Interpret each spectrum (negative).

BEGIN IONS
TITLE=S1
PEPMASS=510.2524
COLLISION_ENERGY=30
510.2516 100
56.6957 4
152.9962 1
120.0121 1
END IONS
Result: Ion formula probably C26H40NO7S-. This ion alone may not settle the call. RT = 225 s

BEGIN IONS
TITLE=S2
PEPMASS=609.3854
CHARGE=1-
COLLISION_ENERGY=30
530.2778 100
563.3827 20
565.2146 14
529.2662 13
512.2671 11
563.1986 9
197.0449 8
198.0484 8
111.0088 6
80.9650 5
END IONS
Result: Ion formula probably C31H53N4O8-. A better scan would help confirm this. Some main peaks are unassigned, so the spectrum may be mixed. RT = 235 s

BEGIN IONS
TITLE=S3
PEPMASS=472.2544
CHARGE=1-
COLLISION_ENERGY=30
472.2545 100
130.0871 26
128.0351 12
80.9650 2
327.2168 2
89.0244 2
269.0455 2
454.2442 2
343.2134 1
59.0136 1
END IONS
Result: Ion formula probably C23H38NO9-. Confidence 0.51. RT = 226 s.
Peaks:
- 59.0136: C2H3O2-
- 89.0244: C3H5O3-
- 128.0351: C5H6NO3-
- 130.0871: C6H12NO2-
- 327.2168: C18H31O5-
- 454.2442: C23H36NO8- loss of H2O
- 472.2545: precursor

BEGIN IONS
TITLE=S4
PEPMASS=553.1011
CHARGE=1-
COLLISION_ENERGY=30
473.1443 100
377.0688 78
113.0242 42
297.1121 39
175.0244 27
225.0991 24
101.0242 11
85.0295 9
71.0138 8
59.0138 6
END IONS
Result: Likely formula C24H26O13S ([M-H]-, ion C24H25O13S-). Confidence 0.81. RT = 225 s.
Peaks:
- 59.0138: C2H3O2-
- 71.0138: C3H3O2-
- 85.0295: C4H5O2-
- 101.0242: C4H5O3-
- 113.0242: C5H5O3-
- 175.0244: C6H7O6-
- 297.1121: C18H17O4-
- 377.0688: C18H17O7S-
- 473.1443: C24H25O10- loss of SO3

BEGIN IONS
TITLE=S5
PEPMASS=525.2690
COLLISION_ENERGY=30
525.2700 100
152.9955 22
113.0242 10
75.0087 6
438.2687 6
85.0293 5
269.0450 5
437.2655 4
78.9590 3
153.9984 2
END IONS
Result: Low-mass fragments fit 113.0242 C5H5O3-, 85.0293 C4H5O2-, 75.0087 C2H3O3-. RT = 227 s

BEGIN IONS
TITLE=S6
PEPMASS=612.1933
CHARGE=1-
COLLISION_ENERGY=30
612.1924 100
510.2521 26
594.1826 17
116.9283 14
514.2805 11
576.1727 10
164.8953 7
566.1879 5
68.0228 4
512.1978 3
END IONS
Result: Precursor loses H2O to 594.1826, 2 H2O to 576.1727, CH2O2 to 566.1879. RT = 246 s

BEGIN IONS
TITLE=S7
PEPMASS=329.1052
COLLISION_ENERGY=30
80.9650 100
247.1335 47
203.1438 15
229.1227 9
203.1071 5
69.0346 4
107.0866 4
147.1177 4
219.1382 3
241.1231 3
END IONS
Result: Tentative formulas, best first: C15H21O6S- (score 0.62, explains 83%). Top candidate: [M-H]- of C15H22O6S. Assuming C15H21O6S-: peaks explained: 247.1335 C15H19O3-, 229.1227 C15H17O2-, 203.1438 C14H19O-, 203.1071 C13H15O2-, 147.1177 C11H15-, 107.0866 C8H11-, 80.9650 HO3S-, 69.0346 C4H5O-. RT = 236 s

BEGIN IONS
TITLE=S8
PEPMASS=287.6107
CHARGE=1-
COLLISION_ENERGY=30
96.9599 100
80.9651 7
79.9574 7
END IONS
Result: Reads as multiply charged ion. This ion alone may not settle the call. Confidence 0.90. RT = 248 s

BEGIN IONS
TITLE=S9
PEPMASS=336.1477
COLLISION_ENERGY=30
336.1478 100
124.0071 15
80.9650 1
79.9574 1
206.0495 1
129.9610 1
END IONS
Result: Likely formula C14H27NO6S ([M-H]-, ion C14H26NO6S-). Class: Fatty Acyls. Confidence 0.78. RT = 228 s.
Peaks:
- 80.9650: HO3S-
- 124.0071: C2H6NO3S-
- 336.1478: precursor
Candidates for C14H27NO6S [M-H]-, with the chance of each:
- O=C(O)CCCCCCCCCCC(=O)NCCS(=O)(=O)O (in silico) (12%)
- other (88%)

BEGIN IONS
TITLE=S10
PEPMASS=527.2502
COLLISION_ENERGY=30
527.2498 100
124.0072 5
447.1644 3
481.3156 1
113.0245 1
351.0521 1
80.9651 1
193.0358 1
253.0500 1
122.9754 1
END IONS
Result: Low-mass fragments fit 113.0245 C5H5O3-. RT = 230 s

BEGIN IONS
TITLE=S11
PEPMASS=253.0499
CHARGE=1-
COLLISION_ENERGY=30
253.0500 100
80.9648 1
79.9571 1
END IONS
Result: Ion formula probably C15H9O4-. A better scan would help confirm this. RT = 231 s

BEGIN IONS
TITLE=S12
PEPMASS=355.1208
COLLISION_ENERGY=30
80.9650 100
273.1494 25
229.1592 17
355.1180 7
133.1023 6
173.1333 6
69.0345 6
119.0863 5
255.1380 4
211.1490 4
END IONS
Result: Tentative formulas, best first: C17H23O6S- (score 0.77, explains 98%). Top candidate: [M-H]- of C17H24O6S. Assuming C17H23O6S-: fragment formulas: 273.1494 C17H21O3-, 255.1380 C17H19O2-, 229.1592 C16H21O-, 211.1490 C16H19-, 173.1333 C13H17-, 133.1023 C10H13-, 119.0863 C9H11-, 80.9650 HO3S-, 69.0345 C4H5O-. RT = 248 s

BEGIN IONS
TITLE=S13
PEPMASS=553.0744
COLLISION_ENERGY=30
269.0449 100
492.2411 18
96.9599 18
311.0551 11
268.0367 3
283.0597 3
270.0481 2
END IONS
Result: Tentatively Malonylgenistin, O=C(O)CC(=O)OCC1OC(Oc2cc(O)c3c(=O)c(-c4ccc(O)cc4)coc3c2)C(O)C(O)C1O or a related isomer (C24H22O13, [M+Cl]-). Class: Isoflavonoids. Confidence 0.52. RT = 233 s.
Peaks:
- 269.0449: C15H9O5-
- 311.0551: C17H11O6-
Candidates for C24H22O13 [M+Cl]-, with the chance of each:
- Malonylgenistin, O=C(O)CC(=O)OCC1OC(Oc2cc(O)c3c(=O)c(-c4ccc(O)cc4)coc3c2)C(O)C(O)C1O (25%)
- O=C(O)CC(=O)OCC1OC(Oc2ccc(-c3coc4cc(O)cc(O)c4c3=O)cc2)C(O)C(O)C1O (3%)
- other (72%)

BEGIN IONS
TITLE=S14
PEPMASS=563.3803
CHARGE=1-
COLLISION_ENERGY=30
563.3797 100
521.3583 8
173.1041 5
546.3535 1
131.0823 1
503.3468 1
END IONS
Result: [M-H]- of C30H52N4O6; probably Arg-CA, CC(CCC(=O)NC(CCCNC(=N)N)C(=O)O)C1CCC2C3C(O)CC4CC(O)CCC4(C)C3CC(O)C12C or a near isomer. Class: Steroids and steroid derivatives. Confidence 0.88. RT = 246 s.
Peaks:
- 131.0823: C5H11N2O2-
- 173.1041: C6H13N4O2-
- 503.3468: C29H47N2O5- loss of CH4N2O
- 521.3583: C29H49N2O6- loss of CH2N2
- 546.3535: C30H48N3O6- loss of NH3
- 563.3797: precursor

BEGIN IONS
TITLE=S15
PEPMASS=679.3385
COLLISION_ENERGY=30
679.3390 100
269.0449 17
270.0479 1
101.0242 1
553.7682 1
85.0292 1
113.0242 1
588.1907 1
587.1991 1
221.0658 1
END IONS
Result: Low-mass fragments fit 113.0242 C5H5O3-, 101.0242 C4H5O3-, 85.0292 C4H5O2-. The spectrum may be mixed. RT = 226 s

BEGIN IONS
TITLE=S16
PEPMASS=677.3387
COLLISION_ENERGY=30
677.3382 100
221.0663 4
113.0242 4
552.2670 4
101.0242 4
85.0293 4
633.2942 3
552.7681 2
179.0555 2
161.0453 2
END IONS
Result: Low-mass fragments fit 161.0453 C6H9O5-, 113.0242 C5H5O3-, 101.0242 C4H5O3-, 85.0293 C4H5O2-. The spectrum may be mixed. RT = 226 s

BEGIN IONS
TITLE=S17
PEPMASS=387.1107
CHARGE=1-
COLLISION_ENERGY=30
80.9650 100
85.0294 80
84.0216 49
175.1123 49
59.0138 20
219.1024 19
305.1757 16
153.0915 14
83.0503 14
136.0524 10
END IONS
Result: Tentative formulas, best first: C17H23O8S- (score 0.82, explains 85%). Assuming C17H23O8S-: assigned ions: 219.1024 C13H15O3-, 175.1123 C12H15O-, 153.0915 C9H13O2-, 85.0294 C4H5O2-, 83.0503 C5H7O-, 80.9650 HO3S-, 59.0138 C2H3O2-. RT = 232 s

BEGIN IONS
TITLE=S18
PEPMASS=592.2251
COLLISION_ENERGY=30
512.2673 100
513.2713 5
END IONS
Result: Likely formula C26H43NO10S2 ([M-H]-, ion C26H42NO10S2-). Confidence 0.71. RT = 245 s.
Peaks:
- 512.2673: C26H42NO7S- loss of SO3
Candidates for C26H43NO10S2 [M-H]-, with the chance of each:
- Taurocholenate sulfate, CC(C=CC(=O)NCCS(=O)(=O)O)C1CCC2C3C(O)CC4CC(OS(=O)(=O)O)CCC4(C)C3CC(O)C12C (19%)
- other (81%)

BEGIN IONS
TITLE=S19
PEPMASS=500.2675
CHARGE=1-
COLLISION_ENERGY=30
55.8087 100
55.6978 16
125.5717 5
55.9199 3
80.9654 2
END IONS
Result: Ion formula probably C25H42NO7S-. A better scan would help confirm this. Some main peaks are unassigned, so the spectrum may be mixed. RT = 227 s

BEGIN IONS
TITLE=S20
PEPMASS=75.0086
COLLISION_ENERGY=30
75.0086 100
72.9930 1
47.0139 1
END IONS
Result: The ion is C2H3O3-. A better scan would help confirm this. The spectrum may be mixed. RT = 229 s

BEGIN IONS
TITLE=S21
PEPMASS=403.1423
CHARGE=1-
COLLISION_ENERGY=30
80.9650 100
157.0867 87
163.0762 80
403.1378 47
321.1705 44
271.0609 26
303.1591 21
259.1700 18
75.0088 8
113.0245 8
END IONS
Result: Tentative formulas, best first: C18H27O8S- (score 0.88, explains 93%). Top candidate: [M-H]- of C18H28O8S. Assuming C18H27O8S-: assigned ions: 321.1705 C18H25O5-, 303.1591 C18H23O4-, 271.0609 C15H11O5-, 259.1700 C17H23O2-, 163.0762 C10H11O2-, 157.0867 C8H13O3-, 113.0245 C5H5O3-, 80.9650 HO3S-, 75.0088 C2H3O3-. RT = 227 s

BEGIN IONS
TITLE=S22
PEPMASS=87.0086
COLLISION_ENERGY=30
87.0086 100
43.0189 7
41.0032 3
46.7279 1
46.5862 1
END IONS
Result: The ion is C3H3O3-. Confidence 1.00. RT = 232 s.
Peaks:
- 41.0032: C2HO- loss of CH2O2
- 43.0189: C2H3O- loss of CO2
- 87.0086: precursor

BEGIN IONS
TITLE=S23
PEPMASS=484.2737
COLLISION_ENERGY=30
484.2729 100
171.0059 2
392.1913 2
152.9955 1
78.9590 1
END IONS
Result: Ion formula probably C25H42NO6S-. This ion alone may not settle the call. RT = 239 s

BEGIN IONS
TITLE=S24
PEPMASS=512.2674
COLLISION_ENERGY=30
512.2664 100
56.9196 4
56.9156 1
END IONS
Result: Ion formula probably C26H42NO7S-. This ion alone may not settle the call. RT = 242 s

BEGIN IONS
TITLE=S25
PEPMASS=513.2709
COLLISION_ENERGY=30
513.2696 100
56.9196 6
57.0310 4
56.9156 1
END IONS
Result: Ion formula probably C26H41O10-. This ion alone may not settle the call. RT = 242 s

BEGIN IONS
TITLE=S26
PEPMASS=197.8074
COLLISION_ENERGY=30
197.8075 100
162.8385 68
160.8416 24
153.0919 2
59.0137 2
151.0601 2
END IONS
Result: Reads as inorganic or metal-containing ion. Confidence 0.80. RT = 232 s

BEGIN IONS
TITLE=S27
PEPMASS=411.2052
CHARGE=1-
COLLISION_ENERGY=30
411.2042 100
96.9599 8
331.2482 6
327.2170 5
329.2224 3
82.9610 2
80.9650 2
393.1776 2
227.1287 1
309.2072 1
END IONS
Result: Ion formula probably C18H35O8S-. This ion alone may not settle the call. Confidence 0.70. RT = 248 s.
Peaks:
- 80.9650: HO3S-
- 96.9599: HO4S-
- 227.1287: C12H19O4-
- 309.2072: C18H29O4-
- 327.2170: C18H31O5- loss of H4O3S
- 331.2482: C18H35O5- loss of SO3
- 411.2042: precursor

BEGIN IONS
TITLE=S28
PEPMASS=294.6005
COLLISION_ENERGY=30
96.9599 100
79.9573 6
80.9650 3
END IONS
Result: Reads as multiply charged ion. This ion alone may not settle the call. Confidence 0.90. RT = 234 s

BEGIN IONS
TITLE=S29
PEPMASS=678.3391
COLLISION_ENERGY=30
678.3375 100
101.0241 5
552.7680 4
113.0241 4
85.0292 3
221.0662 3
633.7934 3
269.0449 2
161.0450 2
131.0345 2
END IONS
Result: Low-mass fragments fit 161.0450 C6H9O5-, 131.0345 C5H7O4-, 113.0241 C5H5O3-, 101.0241 C4H5O3-, 85.0292 C4H5O2-. The spectrum may be mixed. RT = 226 s

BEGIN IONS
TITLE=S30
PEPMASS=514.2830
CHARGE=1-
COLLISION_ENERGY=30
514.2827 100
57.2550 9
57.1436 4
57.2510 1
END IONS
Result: Ion formula probably C26H44NO7S-. A better scan would help confirm this. RT = 228 s

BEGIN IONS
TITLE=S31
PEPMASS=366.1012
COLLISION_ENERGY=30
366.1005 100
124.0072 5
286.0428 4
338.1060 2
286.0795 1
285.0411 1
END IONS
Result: Precursor loses CO to 338.1060. Tentative formulas, best first: C17H18ClFN3O3- (score 0.25, explains 90%); C16H18FN3O4P- (score 0.18, explains 90%). RT = 248 s

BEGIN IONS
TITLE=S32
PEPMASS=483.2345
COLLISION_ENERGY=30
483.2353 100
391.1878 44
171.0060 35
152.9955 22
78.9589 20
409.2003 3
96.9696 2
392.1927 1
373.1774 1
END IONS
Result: Likely formula C21H41O10P ([M-H]-, ion C21H40O10P-). Class: Glycerophospholipids. Confidence 0.80. RT = 242 s.
Peaks:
- 78.9589: O3P-
- 152.9955: C3H6O5P-
- 171.0060: C3H8O6P-
- 391.1878: C18H32O7P- loss of C3H8O3
- 483.2353: precursor

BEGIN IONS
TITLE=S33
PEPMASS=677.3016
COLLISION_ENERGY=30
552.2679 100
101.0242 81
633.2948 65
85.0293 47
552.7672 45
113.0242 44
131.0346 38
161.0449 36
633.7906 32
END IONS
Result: Reads as multiply charged ion. This ion alone may not settle the call. Confidence 0.90. The spectrum may be mixed. RT = 229 s

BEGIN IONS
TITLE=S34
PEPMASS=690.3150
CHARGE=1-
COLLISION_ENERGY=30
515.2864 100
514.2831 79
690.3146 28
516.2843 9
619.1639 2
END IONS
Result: Likely formula C32H53NO13S ([M-H]-, ion C32H52NO13S-). A better scan would help confirm this. Confidence 0.77. RT = 229 s.
Peaks:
- 514.2831: C26H44NO7S-
- 515.2864: C26H43O10-
- 516.2843: C22H46NO10S-
- 690.3146: precursor

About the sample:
Species: Mus musculus
Acquired on: Thermo Orbitrap Exploris 120
Time: 8 weeks
Extract: 80% methanol-water
Material: ileal contents
Treatment: sodium fluoride (gavage)
Strain: C57BL/6J
Dose: 24 mg/kg
Dataset: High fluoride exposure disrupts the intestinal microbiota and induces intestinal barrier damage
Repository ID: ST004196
